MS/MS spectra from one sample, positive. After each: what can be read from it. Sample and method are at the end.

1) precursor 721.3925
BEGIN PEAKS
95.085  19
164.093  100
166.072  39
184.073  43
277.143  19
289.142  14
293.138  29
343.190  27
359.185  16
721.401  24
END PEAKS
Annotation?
Small ions: 164.093 C7H10N5+, 95.085 C7H11+. No formula scored well. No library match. Retention time: 644 s.

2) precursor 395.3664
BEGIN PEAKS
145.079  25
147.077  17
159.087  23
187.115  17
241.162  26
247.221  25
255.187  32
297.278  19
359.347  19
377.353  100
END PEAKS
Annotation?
Ion formula probably C29H47+. A better scan would help confirm this. Much of the strong signal is not assigned to this ion. Retention time: 672 s.

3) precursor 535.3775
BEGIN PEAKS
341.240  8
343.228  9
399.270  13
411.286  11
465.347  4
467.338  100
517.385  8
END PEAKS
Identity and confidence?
Ion formula probably C35H51O4+. A better scan would help confirm this. Much of the strong signal is not assigned to this ion. Retention time: 675 s.

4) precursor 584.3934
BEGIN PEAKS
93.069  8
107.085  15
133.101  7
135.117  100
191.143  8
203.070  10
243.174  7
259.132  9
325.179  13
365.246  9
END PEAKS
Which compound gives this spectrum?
Formula candidates: C35H54NO6+ (score 0.74, explains 89%). Under C35H54NO6+: peaks explained: 365.246 C25H33O2+, 325.179 C21H25O3+, 259.132 C16H19O3+, 243.174 C17H23O+, 203.070 C12H11O3+, 191.143 C13H19O+, 135.117 C10H15+, 133.101 C10H13+, 107.085 C8H11+, 93.069 C7H9+. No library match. Retention time: 670 s.

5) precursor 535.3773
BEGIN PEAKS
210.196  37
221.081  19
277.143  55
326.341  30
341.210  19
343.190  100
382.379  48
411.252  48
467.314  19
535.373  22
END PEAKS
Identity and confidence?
Ion formula probably C35H51O4+. A better scan would help confirm this. Estimated probability 0.75. Retention time: 649 s.
Peak formulas, by exact mass: 221.081: C12H13O4+; 277.143: C16H21O4+; 341.210: C22H29O3+; 343.190: C21H27O4+; 411.252: C26H35O4+; 467.314: C30H43O4+ (C5H8 lost); 535.373: precursor

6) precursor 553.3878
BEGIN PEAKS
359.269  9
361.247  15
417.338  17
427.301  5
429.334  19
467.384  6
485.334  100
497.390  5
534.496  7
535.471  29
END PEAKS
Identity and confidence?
Composition C35H53O5+; not identified further. A better scan would help confirm this. Much of the strong signal is not assigned to this ion. Retention time: 673 s.

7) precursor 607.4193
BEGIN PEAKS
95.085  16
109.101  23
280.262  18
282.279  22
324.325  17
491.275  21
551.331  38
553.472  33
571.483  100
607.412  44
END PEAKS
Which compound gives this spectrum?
Ion formula probably C35H59O8+. A better scan would help confirm this. Retention time: 656 s.

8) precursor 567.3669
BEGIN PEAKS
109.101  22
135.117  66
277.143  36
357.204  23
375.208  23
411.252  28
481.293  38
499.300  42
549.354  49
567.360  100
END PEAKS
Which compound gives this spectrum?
Small ions: 135.117 C10H15+, 109.101 C8H13+. No formula scored well. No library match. Retention time: 660 s.

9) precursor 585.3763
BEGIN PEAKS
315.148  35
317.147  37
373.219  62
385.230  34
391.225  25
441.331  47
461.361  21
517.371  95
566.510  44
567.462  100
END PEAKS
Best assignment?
Ion formula probably C35H53O7+. A better scan would help confirm this. Much of the strong signal is not assigned to this ion. Retention time: 652 s.

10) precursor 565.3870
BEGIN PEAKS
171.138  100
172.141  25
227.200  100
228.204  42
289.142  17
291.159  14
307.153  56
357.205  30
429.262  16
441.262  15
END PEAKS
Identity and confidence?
Ion formula probably C36H53O5+. Estimated probability 0.74. Retention time: 651 s.
Peak formulas, by exact mass: 171.138: C10H19O2+; 227.200: C14H27O2+; 289.142: C17H21O4+; 291.159: C17H23O4+; 307.153: C17H23O5+; 357.205: C22H29O4+; 429.262: C26H37O5+; 441.262: C27H37O5+

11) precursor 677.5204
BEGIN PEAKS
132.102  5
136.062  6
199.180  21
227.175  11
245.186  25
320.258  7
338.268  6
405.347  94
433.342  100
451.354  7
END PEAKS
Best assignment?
Small ions: 132.102 C6H14NO2+. Formula candidates: C36H74N2O7P+ (score 0.30, explains 90%). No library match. Retention time: 675 s.

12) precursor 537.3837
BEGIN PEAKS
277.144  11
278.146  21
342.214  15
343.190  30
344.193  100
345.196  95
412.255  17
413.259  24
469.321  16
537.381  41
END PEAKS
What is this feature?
Ion formula probably C35H51O4+. The selected precursor is its M+2 isotope peak. Retention time: 673 s.

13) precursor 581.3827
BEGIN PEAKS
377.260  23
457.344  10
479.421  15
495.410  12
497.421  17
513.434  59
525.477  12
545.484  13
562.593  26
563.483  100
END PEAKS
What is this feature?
Ion formula probably C36H53O6+. A better scan would help confirm this. Much of the strong signal is not assigned to this ion. Retention time: 642 s.

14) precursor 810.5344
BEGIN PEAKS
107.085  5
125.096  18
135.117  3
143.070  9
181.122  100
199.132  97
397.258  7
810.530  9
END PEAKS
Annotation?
[M+NH4]+ of C44H72O12; a weak lead is CCC1CC2CCC(O2)C(C)C(=O)OC(C(C)C)CC2CCC(O2)C(C)C(=O)OC(CC)CC2CCC(O2)C(C)C(=O)OC(C)CC2CCC(O2)C(C)C(=O)O1 or something close to it. Estimated probability 0.53. Retention time: 648 s.
Peak formulas, by exact mass: 107.085: C8H11+; 125.096: C8H13O+; 143.070: C7H11O3+; 181.122: C11H17O2+; 199.132: C11H19O3+; 397.258: C22H37O6+; 810.530: precursor
Ranked candidates for C44H72O12 [M+NH4]+: 30% Tetranactin, CCC1CC2CCC(O2)C(C)C(=O)OC(CC)CC2CCC(O2)C(C)C(=O)OC(CC)CC2CCC(O2)C(C)C(=O)OC(CC)CC2CCC(O2)C(C)C(=O)O1; 15% CCC1CC2CCC(O2)C(C)C(=O)OC(C(C)C)CC2CCC(O2)C(C)C(=O)OC(CC)CC2CCC(O2)C(C)C(=O)OC(C)CC2CCC(O2)C(C)C(=O)O1; 10% CCC1CC2CCC(O2)C(C)C(=O)OC(C)CC2CCC(O2)C(C)C(=O)OC(C(C)C)CC2CCC(O2)C(C)C(=O)OC(CC)CC2CCC(O2)C(C)C(=O)O1; 45% something else

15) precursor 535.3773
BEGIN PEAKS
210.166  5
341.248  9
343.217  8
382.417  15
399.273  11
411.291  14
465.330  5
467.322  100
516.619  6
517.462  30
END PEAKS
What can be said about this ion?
Ion formula probably C35H51O4+. A better scan would help confirm this. Much of the strong signal is not assigned to this ion. Retention time: 649 s.

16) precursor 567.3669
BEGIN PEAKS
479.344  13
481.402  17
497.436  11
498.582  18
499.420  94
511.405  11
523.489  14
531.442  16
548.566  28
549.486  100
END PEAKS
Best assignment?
Ion formula probably C35H51O6+. A better scan would help confirm this. Much of the strong signal is not assigned to this ion. Retention time: 660 s.

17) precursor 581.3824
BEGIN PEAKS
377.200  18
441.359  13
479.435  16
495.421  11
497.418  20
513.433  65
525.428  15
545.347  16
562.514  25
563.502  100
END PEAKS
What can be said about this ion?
Ion formula probably C36H53O6+. A better scan would help confirm this. Much of the strong signal is not assigned to this ion. Retention time: 652 s.

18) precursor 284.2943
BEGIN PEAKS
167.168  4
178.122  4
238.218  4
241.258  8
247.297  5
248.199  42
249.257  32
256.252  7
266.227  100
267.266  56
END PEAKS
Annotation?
Ion formula probably C18H38NO+. Much of the strong signal is not assigned to this ion. Retention time: 675 s.

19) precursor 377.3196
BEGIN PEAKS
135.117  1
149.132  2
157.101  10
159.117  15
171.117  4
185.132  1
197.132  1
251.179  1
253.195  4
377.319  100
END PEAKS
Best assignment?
Ion formula probably C28H41+. Estimated probability 0.75. Retention time: 675 s.
Peak formulas, by exact mass: 135.117: C10H15+; 149.132: C11H17+; 157.101: C12H13+; 159.117: C12H15+; 171.117: C13H15+; 185.132: C14H17+; 197.132: C15H17+; 251.179: C19H23+; 253.195: C19H25+; 377.319: precursor

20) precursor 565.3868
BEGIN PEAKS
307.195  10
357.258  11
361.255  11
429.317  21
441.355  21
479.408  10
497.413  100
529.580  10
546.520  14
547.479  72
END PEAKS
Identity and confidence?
Ion formula probably C36H53O5+. A better scan would help confirm this. Much of the strong signal is not assigned to this ion. Retention time: 666 s.

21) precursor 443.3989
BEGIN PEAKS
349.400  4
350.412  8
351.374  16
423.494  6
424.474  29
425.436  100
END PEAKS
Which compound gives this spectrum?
Ion formula probably C27H53O4+. The selected precursor is its M+2 isotope peak. Retention time: 645 s.

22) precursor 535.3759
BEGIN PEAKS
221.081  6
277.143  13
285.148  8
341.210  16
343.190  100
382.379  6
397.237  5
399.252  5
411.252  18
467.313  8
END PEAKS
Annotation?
Ion formula probably C35H51O4+. Estimated probability 0.76. Retention time: 665 s.
Peak formulas, by exact mass: 221.081: C12H13O4+; 277.143: C16H21O4+; 285.148: C18H21O3+; 341.210: C22H29O3+; 343.190: C21H27O4+; 397.237: C25H33O4+; 399.252: C25H35O4+; 411.252: C26H35O4+; 467.313: C30H43O4+ (C5H8 lost)

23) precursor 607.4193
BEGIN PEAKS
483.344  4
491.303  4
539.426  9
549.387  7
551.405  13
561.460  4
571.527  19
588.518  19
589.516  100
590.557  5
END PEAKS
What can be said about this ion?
Ion formula probably C35H59O8+. A better scan would help confirm this. Much of the strong signal is not assigned to this ion. Retention time: 656 s.

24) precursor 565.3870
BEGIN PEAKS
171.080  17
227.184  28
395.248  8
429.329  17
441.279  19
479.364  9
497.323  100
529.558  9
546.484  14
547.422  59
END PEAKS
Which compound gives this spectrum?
Ion formula probably C36H53O5+. A better scan would help confirm this. Much of the strong signal is not assigned to this ion. Retention time: 651 s.

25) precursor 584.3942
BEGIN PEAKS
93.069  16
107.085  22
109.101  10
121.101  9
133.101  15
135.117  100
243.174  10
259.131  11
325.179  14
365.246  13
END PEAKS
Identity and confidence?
Small ions: 135.117 C10H15+, 133.101 C10H13+, 121.101 C9H13+, 109.101 C8H13+, 107.085 C8H11+, 93.069 C7H9+. Formula candidates: C35H54NO6+ (score 0.45, explains 88%). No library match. Retention time: 661 s.

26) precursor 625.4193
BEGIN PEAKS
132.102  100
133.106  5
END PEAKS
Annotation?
Ion formula probably C37H57N2O6+. Estimated probability 0.77. Retention time: 665 s.
Peak formulas, by exact mass: 132.102: C6H14NO2+

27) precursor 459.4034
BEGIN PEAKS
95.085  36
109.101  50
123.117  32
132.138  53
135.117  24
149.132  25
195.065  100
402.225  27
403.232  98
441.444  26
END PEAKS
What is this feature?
Ion formula probably C27H55O5+. A better scan would help confirm this. Retention time: 652 s.

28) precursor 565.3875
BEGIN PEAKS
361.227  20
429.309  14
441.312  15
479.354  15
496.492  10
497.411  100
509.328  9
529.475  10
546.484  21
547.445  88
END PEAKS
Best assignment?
Ion formula probably C36H53O5+. A better scan would help confirm this. Much of the strong signal is not assigned to this ion. Retention time: 677 s.

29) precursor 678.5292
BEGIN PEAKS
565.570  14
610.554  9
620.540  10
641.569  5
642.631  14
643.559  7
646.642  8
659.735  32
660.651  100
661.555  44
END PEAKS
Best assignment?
Likely inorganic or metal-containing ion. Estimated probability 0.65. Retention time: 651 s.

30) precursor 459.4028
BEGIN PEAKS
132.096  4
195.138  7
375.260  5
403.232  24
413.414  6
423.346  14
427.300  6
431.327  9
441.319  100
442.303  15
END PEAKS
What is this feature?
Ion formula probably C27H55O5+. A better scan would help confirm this. Much of the strong signal is not assigned to this ion. Retention time: 644 s.

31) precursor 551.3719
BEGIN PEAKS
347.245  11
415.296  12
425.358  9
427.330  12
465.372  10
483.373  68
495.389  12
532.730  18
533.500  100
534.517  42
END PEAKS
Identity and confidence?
Composition C35H51O5+; not identified further. A better scan would help confirm this. Much of the strong signal is not assigned to this ion. Retention time: 677 s.

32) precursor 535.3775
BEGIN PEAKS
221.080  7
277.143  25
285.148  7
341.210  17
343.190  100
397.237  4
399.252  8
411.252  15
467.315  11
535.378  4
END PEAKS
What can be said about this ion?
Ion formula probably C35H51O4+. Estimated probability 0.76. Retention time: 674 s.
Peak formulas, by exact mass: 221.080: C12H13O4+; 277.143: C16H21O4+; 285.148: C18H21O3+; 341.210: C22H29O3+; 343.190: C21H27O4+; 397.237: C25H33O4+; 399.252: C25H35O4+; 411.252: C26H35O4+; 467.315: C30H43O4+ (C5H8 lost); 535.378: precursor

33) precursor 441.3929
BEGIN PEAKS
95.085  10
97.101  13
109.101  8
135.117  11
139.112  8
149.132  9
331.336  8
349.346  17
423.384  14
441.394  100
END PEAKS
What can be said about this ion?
A weak lead: MG 24:1, C27H52O4, [M+H]+. Estimated probability 0.67. Retention time: 656 s.
Peak formulas, by exact mass: 95.085: C7H11+; 97.101: C7H13+; 109.101: C8H13+; 135.117: C10H15+; 139.112: C9H15O+; 149.132: C11H17+; 331.336: C24H43+; 349.346: C24H45O+ (C3H8O3 lost); 423.384: C27H51O3+ (H2O lost); 441.394: precursor

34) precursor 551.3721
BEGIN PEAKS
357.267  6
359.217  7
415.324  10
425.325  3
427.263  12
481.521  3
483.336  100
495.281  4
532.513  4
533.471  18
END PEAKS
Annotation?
Ion formula probably C35H51O5+. A better scan would help confirm this. Much of the strong signal is not assigned to this ion. Retention time: 655 s.

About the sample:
Source given for the study: soil microbial community
Acquired on: LTQ Orbitrap Velos Pro
This injection: time: 20 min after wet-up; material: arid grassland soil; method: LC-MS/MS positive mode, reversed-phase lipidomics; treatment: rewetting with water to 19% gravimetric water
Title: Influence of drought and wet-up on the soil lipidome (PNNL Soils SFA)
